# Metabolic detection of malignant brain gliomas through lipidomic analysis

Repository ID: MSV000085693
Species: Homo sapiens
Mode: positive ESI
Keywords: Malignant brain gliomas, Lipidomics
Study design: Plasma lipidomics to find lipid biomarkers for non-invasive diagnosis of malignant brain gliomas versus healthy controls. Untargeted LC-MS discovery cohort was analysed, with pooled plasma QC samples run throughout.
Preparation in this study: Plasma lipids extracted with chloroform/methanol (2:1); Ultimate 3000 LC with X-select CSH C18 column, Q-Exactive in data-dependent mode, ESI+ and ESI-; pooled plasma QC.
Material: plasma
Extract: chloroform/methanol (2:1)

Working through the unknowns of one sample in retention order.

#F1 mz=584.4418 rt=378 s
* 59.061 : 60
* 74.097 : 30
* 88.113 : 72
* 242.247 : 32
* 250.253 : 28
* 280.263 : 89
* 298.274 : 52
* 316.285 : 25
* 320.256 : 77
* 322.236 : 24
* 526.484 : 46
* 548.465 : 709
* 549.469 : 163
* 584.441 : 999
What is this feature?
Small ions: 88.113 C5H14N+, 59.061 C2H7N2+. No confident formula. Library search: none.

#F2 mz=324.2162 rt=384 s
* 57.071 : 51 = C4H9+
* 149.023 : 999 = C8H5O3+ loss of C10H25NO
* 150.027 : 46
* 205.085 : 160
* 279.160 : 44 = C16H23O4+ loss of C2H7N
Annotation?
[M+NH4]+ of C18H26O4; a weak lead is 2-O-(3-methylbutyl) 1-O-pentyl benzene-1,2-dicarboxylate, CCCCCOC(=O)c1ccccc1C(=O)OCCC(C)C or something close to it. (p = 0.51)

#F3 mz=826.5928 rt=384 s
* 60.082 : 40 = C3H10N+
* 86.097 : 181 = C5H12N+
* 125.000 : 111 = C2H6O4P+
* 184.073 : 999
* 185.077 : 34
* 808.585 : 84 = C46H83NO8P+ loss of H2O
* 809.591 : 28
* 826.598 : 25 = C46H85NO9P+ precursor
Which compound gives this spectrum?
C46H85NO9P+; most likely C46H84NO9P as [M+H]+. No structure assigned. (p = 0.87)

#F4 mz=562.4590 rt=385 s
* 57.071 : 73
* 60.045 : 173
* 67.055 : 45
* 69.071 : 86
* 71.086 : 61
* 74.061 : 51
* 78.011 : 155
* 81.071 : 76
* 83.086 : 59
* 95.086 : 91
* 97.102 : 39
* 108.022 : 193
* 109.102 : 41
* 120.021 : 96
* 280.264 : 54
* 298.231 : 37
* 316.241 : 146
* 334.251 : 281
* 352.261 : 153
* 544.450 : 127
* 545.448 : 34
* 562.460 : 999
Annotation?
Precursor loses H2O to 544.450. Small ions: 109.102 C8H13+, 97.102 C7H13+, 95.086 C7H11+, 83.086 C6H11+, 81.071 C6H9+, 74.061 C3H8NO+, 71.086 C5H11+, 69.071 C5H9+, 67.055 C5H7+, 60.045 C2H6NO+, 57.071 C4H9+. Formula candidates: C31H65NO5P+ (score 0.42, explains 100%). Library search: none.

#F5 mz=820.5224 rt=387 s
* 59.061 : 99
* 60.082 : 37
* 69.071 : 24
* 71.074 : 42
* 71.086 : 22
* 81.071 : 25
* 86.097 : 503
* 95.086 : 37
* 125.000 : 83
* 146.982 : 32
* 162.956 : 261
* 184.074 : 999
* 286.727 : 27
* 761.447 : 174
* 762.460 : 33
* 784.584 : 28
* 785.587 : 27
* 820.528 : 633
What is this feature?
Small ions: 86.097 C5H12N+, 59.061 C2H7N2+. No confident formula. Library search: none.

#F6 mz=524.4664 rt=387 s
* 57.071 : 87 = C4H9+
* 59.061 : 140
* 71.086 : 134 = C5H11+
* 73.029 : 24
* 83.086 : 23
* 85.102 : 49 = C6H13+
* 86.097 : 28
* 91.936 : 30
* 104.108 : 42 = C5H14NO+
* 139.076 : 141 = C8H11O2+
* 181.122 : 34
* 184.074 : 110
* 195.138 : 44 = C12H19O2+
* 209.154 : 35
* 223.168 : 26
* 240.891 : 23
* 377.222 : 26
* 405.373 : 999 = C27H49O2+ loss of C5H13NO2
* 406.377 : 158
* 429.372 : 112 = C29H49O2+ loss of C3H13NO2
* 447.384 : 34
* 448.386 : 26
What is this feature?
Tentative composition C32H62NO4+. Another ion of the same compound would help confirm this. (p = 0.68)

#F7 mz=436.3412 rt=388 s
* 57.071 : 73 = C4H9+
* 71.086 : 183 = C5H11+
* 113.133 : 28
* 149.023 : 999 = C8H5O3+
* 150.027 : 40
* 167.034 : 164 = C8H7O4+
* 279.159 : 56 = C16H23O4+ loss of C10H23N
Annotation?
C26H46NO4+; most likely C26H42O4 as [M+NH4]+. No structure assigned. (p = 0.93).
Possible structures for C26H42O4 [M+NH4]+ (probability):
Dinonyl phthalate, CCCCCCCCCOC(=O)c1ccccc1C(=O)OCCCCCCCCC 11%
Octyl decyl phthalate, CCCCCCCCCCOC(=O)c1ccccc1C(=O)OCCCCCCCC 5%
1-O-heptyl 2-O-undecyl benzene-1,2-dicarboxylate, CCCCCCCCCCCOC(=O)c1ccccc1C(=O)OCCCCCCC 4%
bis(2-ethylheptyl) benzene-1,2-dicarboxylate, CCCCCC(CC)COC(=O)c1ccccc1C(=O)OCC(CC)CCCCC 3%
not listed 77%

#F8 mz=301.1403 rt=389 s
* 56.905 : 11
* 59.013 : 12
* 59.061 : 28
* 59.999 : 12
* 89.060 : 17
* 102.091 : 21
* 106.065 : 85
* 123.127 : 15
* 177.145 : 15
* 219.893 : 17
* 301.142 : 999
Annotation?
Small ions: 106.065 C7H8N+, 89.060 C4H9O2+, 59.061 C2H7N2+, 59.013 C2H3O2+. Commonly read as 89.060 (polyethylene glycol unit), though other structures fit. Formula candidates: C14H17N6O2+ (score 0.15, explains 67%); C13H21N2O6+ (score 0.12, explains 67%). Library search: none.

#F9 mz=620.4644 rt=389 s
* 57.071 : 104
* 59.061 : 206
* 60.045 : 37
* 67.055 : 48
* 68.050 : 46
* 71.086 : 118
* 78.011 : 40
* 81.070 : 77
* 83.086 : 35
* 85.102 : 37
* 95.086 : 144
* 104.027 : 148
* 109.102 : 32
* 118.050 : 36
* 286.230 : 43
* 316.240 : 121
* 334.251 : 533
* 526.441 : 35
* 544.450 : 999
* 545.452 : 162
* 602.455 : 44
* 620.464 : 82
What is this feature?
Small ions: 95.086 C7H11+, 81.070 C6H9+, 71.086 C5H11+, 59.061 C2H7N2+, 57.071 C4H9+. Formula candidates: C35H62N3O6+ (score 0.28, explains 100%). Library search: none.

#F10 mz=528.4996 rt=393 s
* 55.055 : 24
* 57.071 : 605 = C4H9+
* 59.061 : 999
* 71.086 : 791 = C5H11+
* 72.090 : 25
* 83.050 : 76 = C5H7O+
* 85.102 : 554 = C6H13+
* 88.113 : 99
* 99.117 : 93 = C7H15+
* 101.060 : 315 = C5H9O2+
* 111.045 : 288 = C6H7O2+
* 113.133 : 36
* 129.055 : 354 = C6H9O3+
* 147.065 : 267 = C6H11O4+
* 181.972 : 20
* 183.210 : 22
* 299.280 : 28
* 311.259 : 367
* 312.262 : 30
* 329.269 : 126 = C19H37O4+ loss of C13H29N
* 511.473 : 158 = C32H63O4+ loss of NH3
* 528.493 : 24
Best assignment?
C32H66NO4+; most likely C32H62O4 as [M+NH4]+. No structure assigned. (p = 0.90).
Possible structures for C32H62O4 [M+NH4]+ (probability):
bis(11-methyldodecyl) hexanedioate, CC(C)CCCCCCCCCCOC(=O)CCCCC(=O)OCCCCCCCCCCC(C)C 16%
ditridecyl hexanedioate, CCCCCCCCCCCCCOC(=O)CCCCC(=O)OCCCCCCCCCCCCC 12%
not listed 72%

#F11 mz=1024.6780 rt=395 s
* 81.071 : 24
* 82.066 : 53 = C5H8N+
* 95.086 : 23
* 184.074 : 32
* 252.269 : 105 = C17H34N+
* 264.268 : 999 = C18H34N+
* 265.272 : 98
* 282.280 : 100 = C18H36NO+
* 502.498 : 36
* 520.510 : 354
* 521.513 : 80
* 682.556 : 25
* 844.615 : 48 = C46H86NO12+ loss of C6H12O6
* 1006.666 : 135 = C52H96NO17+ loss of H2O
* 1007.671 : 38
Identity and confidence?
C52H98NO18+; most likely C52H97NO18 as [M+H]+. No structure assigned. (p = 0.98).
Possible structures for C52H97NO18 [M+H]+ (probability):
CCCCCCCCCCCCCC=CC(O)C(COC1OC(CO)C(OC2OC(CO)C(OC3OC(CO)C(O)C(O)C3O)C(O)C2O)C(O)C1O)NC(=O)CCCCCCCCCCCCCCC 29%
iGb3Cer d18:1/16:0, CCCCCCCCCCCCCC=CC(O)C(COC1OC(CO)C(OC2OC(CO)C(O)C(OC3OC(CO)C(O)C(O)C3O)C2O)C(O)C1O)NC(=O)CCCCCCCCCCCCCCC 9%
CCCCCCCCCCCCCC=CC(O)C(COC1OC(COC2OC(COC3OC(CO)C(O)C(O)C3O)C(O)C(O)C2O)C(O)C(O)C1O)NC(=O)CCCCCCCCCCCCCCC 5%
not listed 57%

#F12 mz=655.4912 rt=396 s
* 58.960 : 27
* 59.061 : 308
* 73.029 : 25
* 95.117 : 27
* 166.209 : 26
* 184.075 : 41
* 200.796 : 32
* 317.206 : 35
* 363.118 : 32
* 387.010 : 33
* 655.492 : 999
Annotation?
Tentative composition C39H68NaO6+. A better scan would help confirm this.

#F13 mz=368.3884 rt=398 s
* 57.071 : 61 = C4H9+
* 60.045 : 220 = C2H6NO+
* 67.055 : 26 = C5H7+
* 69.071 : 36 = C5H9+
* 71.086 : 56 = C5H11+
* 81.070 : 95 = C6H9+
* 83.086 : 37 = C6H11+
* 88.113 : 75 = C5H14N+
* 93.070 : 33 = C7H9+
* 95.086 : 79 = C7H11+
* 97.101 : 41 = C7H13+
* 105.070 : 31
* 107.086 : 36 = C8H11+
* 109.101 : 66 = C8H13+
* 121.101 : 27 = C9H13+
* 133.101 : 38
* 135.117 : 56 = C10H15+
* 147.117 : 85
* 159.117 : 32
* 161.133 : 65
* 175.148 : 27
* 368.388 : 999 = C24H50NO+ precursor
What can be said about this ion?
C24H50NO+; most likely C24H49NO as [M+H]+. No structure assigned. (p = 0.85).
Possible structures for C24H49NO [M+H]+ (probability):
N-docosylacetamide, CCCCCCCCCCCCCCCCCCCCCCNC(C)=O 15%
not listed 85%

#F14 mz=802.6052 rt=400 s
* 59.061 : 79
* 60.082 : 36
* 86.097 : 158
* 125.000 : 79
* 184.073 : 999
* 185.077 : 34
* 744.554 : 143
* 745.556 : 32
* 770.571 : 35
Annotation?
Small ions: 86.097 C5H12N+, 59.061 C2H7N2+. No confident formula. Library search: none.

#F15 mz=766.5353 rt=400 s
* 59.061 : 32
* 60.081 : 34
* 67.055 : 42 = C5H7+
* 69.071 : 26
* 71.074 : 32
* 71.086 : 29
* 81.070 : 44 = C6H9+
* 86.097 : 291 = C5H12N+
* 95.086 : 62 = C7H11+
* 125.000 : 108
* 146.982 : 341 = C2H5NaO4P+
* 184.073 : 999
* 185.077 : 35
* 561.487 : 35
* 583.474 : 58
* 707.464 : 100 = C38H69NaO8P+ loss of C3H9N
* 708.460 : 40 = C37H68NNaO8P+ loss of C4H10
* 766.539 : 377 = C41H78NNaO8P+ precursor
Annotation?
Tentative composition C41H78NNaO8P+. (p = 0.77)
